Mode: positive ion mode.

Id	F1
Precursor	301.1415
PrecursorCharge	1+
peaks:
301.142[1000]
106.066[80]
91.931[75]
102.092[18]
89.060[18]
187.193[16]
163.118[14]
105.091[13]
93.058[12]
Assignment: Low-mass fragments fit 106.066 C7H8N+, 105.091 C5H13O2+, 89.060 C4H9O2+. Retention time: 9.4 min.

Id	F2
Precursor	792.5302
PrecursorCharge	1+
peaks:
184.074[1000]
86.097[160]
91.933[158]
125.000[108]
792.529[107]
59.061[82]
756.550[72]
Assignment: Low-mass fragments fit 86.097 C5H12N+, 59.061 C2H7N2+. Retention time: 9.4 min.

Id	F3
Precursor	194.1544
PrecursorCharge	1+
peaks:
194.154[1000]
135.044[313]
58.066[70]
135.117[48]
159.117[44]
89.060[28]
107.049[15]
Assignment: Likely formula C12H19NO ([M+H]+, ion C12H20NO+). Retention time: 9.4 min.

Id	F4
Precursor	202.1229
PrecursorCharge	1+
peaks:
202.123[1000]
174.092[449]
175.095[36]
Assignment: Tentatively 6-ethoxy-2,4-dimethylquinoline, CCOc1ccc2nc(C)cc(C)c2c1 (C13H15NO, [M+H]+). Retention time: 9.5 min.
Peak formulas, by exact mass: 174.092 C11H12NO+ loss of C2H4 | 202.123 C13H16NO+ (precursor)
Structure candidates for C13H15NO [M+H]+, most likely first: 6-ethoxy-2,4-dimethylquinoline, CCOc1ccc2nc(C)cc(C)c2c1: 66% | other: 34%

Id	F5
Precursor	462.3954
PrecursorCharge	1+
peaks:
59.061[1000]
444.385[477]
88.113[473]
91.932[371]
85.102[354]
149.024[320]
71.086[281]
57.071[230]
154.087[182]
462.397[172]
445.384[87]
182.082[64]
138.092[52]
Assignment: Ion formula probably C29H52NO3+. A better scan would help confirm this. Retention time: 9.5 min.
Peak formulas, by exact mass: 57.071 C4H9+ | 71.086 C5H11+ | 85.102 C6H13+ | 88.113 C5H14N+ | 138.092 C8H12NO+ | 149.024 C8H5O3+ | 154.087 C8H12NO2+ | 182.082 C9H12NO3+ | 444.385 C29H50NO2+ loss of H2O | 462.397 C29H52NO3+ (precursor)

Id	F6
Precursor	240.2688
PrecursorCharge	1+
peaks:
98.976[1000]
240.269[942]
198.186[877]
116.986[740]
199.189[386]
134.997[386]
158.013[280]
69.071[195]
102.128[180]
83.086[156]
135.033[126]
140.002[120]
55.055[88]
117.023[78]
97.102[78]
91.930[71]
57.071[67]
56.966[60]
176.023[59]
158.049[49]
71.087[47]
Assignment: Ion formula C16H34N+; adduct and structure open. A better scan would help confirm this. Some main peaks are unassigned, so the spectrum may be mixed. Retention time: 9.5 min.

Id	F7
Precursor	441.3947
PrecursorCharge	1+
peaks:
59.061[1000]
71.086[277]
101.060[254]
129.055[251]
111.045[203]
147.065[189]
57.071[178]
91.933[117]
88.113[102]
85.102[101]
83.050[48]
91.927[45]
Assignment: Likely formula C27H52O4 ([M+H]+, ion C27H53O4+). Class: Fatty Acyls. Retention time: 9.5 min.
Peak formulas, by exact mass: 57.071 C4H9+ | 71.086 C5H11+ | 83.050 C5H7O+ | 85.102 C6H13+ | 101.060 C5H9O2+ | 111.045 C6H7O2+ | 129.055 C6H9O3+ | 147.065 C6H11O4+
Structure candidates for C27H52O4 [M+H]+, most likely first: CCCCCCCCCCCCCOC(=O)CCCCC(=O)OCCCCCCCC (in silico): 14% | other: 86%

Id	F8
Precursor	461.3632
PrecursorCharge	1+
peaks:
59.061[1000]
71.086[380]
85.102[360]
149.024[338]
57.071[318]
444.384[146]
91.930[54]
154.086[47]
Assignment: Likely formula C29H48O4 ([M+H]+, ion C29H49O4+). Class: Benzene and substituted derivatives. Retention time: 9.5 min.
Peak formulas, by exact mass: 57.071 C4H9+ | 71.086 C5H11+ | 85.102 C6H13+ | 149.024 C8H5O3+
Structure candidates for C29H48O4 [M+H]+, most likely first: CC(C)CCCCCCCCOC(=O)c1ccccc1C(=O)OCCCCCCCC(C)C: 10% | 1-O-decyl 2-O-undecyl benzene-1,2-dicarboxylate, CCCCCCCCCCCOC(=O)c1ccccc1C(=O)OCCCCCCCCCC: 8% | CC(C)CCCCCCCCCCOC(=O)c1ccccc1C(=O)OCCCCCC(C)C: 5% | 1-O-decyl 2-O-(9-methyldecyl) benzene-1,2-dicarboxylate, CCCCCCCCCCOC(=O)c1ccccc1C(=O)OCCCCCCCCC(C)C: 4% | 2-O-(8-methylnonyl) 1-O-undecyl benzene-1,2-dicarboxylate, CCCCCCCCCCCOC(=O)c1ccccc1C(=O)OCCCCCCCC(C)C: 3% | other: 70%

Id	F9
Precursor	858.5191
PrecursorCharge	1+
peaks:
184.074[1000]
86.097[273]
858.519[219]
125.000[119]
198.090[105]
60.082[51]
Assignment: Low-mass fragments fit 86.097 C5H12N+, 60.082 C3H10N+. Retention time: 9.5 min.

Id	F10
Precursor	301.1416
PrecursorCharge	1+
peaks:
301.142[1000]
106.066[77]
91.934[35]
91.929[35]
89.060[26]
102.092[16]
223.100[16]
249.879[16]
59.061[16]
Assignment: Low-mass fragments fit 106.066 C7H8N+, 89.060 C4H9O2+, 59.061 C2H7N2+. Retention time: 9.5 min.

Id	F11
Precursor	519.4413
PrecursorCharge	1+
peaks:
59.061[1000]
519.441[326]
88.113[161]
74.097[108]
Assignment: Low-mass fragments fit 88.113 C5H14N+, 74.097 C4H12N+, 59.061 C2H7N2+. Retention time: 9.6 min.

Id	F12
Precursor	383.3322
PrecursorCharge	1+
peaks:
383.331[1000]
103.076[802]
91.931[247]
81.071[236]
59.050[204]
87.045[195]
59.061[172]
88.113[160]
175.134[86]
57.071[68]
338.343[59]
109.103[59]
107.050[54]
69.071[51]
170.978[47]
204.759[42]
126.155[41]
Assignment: Ion formula probably C27H43O+. This spectrum alone may not be enough to confirm it. Some main peaks are unassigned, so the spectrum may be mixed. Retention time: 9.6 min.

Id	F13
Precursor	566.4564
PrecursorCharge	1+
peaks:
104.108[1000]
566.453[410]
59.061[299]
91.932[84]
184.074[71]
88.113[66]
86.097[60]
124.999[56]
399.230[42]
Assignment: Likely the lipid PC O-22:0 (C30H64NO6P, [M+H]+). Retention time: 9.6 min.
Peak formulas, by exact mass: 86.097 C5H12N+ | 88.113 C5H14N+ | 104.108 C5H14NO+ | 124.999 C2H6O4P+ | 566.453 C30H65NO6P+ (precursor)

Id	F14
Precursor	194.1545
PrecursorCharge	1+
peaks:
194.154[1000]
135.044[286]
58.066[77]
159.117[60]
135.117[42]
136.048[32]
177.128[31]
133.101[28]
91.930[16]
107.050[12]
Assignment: Likely formula C12H19NO ([M+H]+, ion C12H20NO+). Retention time: 9.6 min.

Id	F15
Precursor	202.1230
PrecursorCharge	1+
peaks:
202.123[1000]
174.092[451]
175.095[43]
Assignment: Tentatively 6-ethoxy-2,4-dimethylquinoline, CCOc1ccc2nc(C)cc(C)c2c1 (C13H15NO, [M+H]+). Retention time: 9.6 min.
Peak formulas, by exact mass: 174.092 C11H12NO+ loss of C2H4 | 202.123 C13H16NO+ (precursor)
Structure candidates for C13H15NO [M+H]+, most likely first: 6-ethoxy-2,4-dimethylquinoline, CCOc1ccc2nc(C)cc(C)c2c1: 66% | other: 34%

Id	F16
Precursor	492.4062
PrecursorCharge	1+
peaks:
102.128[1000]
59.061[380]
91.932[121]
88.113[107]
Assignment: Ion formula probably C30H54NO4+. Retention time: 9.6 min.
Peak formulas, by exact mass: 88.113 C5H14N+ | 102.128 C6H16N+

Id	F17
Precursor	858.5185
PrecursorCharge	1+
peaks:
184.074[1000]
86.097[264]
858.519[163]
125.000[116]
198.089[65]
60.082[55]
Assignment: Low-mass fragments fit 86.097 C5H12N+, 60.082 C3H10N+. Retention time: 9.7 min.

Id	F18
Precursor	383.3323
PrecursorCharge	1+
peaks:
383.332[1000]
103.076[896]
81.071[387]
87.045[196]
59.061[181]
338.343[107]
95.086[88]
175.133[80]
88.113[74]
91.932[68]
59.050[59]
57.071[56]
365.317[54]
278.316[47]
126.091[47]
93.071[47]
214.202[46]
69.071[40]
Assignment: Ion formula probably C27H43O+. A better scan would help confirm this. Retention time: 9.7 min.

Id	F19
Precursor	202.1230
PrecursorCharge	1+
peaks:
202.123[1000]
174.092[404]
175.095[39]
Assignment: Tentatively 6-ethoxy-2,4-dimethylquinoline, CCOc1ccc2nc(C)cc(C)c2c1 (C13H15NO, [M+H]+). Retention time: 9.8 min.
Peak formulas, by exact mass: 174.092 C11H12NO+ loss of C2H4 | 202.123 C13H16NO+ (precursor)
Structure candidates for C13H15NO [M+H]+, most likely first: 6-ethoxy-2,4-dimethylquinoline, CCOc1ccc2nc(C)cc(C)c2c1: 66% | other: 34%

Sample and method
Sample origin: Homo sapiens
MS platform: Q-Exactive
Preparation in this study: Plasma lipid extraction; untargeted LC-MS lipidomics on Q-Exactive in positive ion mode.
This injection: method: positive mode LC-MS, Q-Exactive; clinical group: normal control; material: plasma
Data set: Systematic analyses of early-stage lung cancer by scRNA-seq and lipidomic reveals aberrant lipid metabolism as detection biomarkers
